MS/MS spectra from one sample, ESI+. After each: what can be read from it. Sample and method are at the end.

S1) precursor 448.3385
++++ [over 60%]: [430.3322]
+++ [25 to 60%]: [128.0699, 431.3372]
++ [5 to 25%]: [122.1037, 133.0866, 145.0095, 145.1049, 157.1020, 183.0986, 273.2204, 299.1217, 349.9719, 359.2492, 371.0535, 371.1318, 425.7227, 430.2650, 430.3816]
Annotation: Low-mass fragments fit 133.0866 C6H13O3+. Elutes at 236 s.

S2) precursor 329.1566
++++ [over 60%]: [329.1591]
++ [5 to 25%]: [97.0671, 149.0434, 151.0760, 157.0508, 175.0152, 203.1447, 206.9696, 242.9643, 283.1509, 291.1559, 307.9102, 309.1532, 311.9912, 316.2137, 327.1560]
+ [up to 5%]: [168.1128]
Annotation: Neutral losses: CH2O2 to 283.1509. Low-mass fragments fit 151.0760 C9H11O2+. Elutes at 249 s.

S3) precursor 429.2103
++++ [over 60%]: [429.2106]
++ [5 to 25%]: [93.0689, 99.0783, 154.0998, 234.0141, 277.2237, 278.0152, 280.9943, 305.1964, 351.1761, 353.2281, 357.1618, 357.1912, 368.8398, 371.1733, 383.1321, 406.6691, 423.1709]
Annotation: Low-mass fragments fit 93.0689 C7H9+. Elutes at 327 s.

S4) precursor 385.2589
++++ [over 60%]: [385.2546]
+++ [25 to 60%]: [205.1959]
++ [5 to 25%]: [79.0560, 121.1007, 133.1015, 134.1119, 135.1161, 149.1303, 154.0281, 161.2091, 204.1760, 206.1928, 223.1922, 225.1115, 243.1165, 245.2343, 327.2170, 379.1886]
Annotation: Neutral losses: C6H12O6 to 205.1959. Low-mass fragments fit 135.1161 C10H15+, 133.1015 C10H13+, 121.1007 C9H13+. Elutes at 391 s.

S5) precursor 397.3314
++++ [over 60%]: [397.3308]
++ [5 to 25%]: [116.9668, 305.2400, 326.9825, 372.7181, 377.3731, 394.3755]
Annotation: Tentative composition C22H46NaO4+. Another ion of the same compound would help confirm this. Elutes at 478 s.

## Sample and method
Source: Homo sapiens
MS platform: maXis
Study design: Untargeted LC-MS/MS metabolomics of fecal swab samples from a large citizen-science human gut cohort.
Material: feces
Extract: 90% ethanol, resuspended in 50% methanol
Clinical group: unhealthy (not otherwise specified)
Project: AmericanGut3K dataset
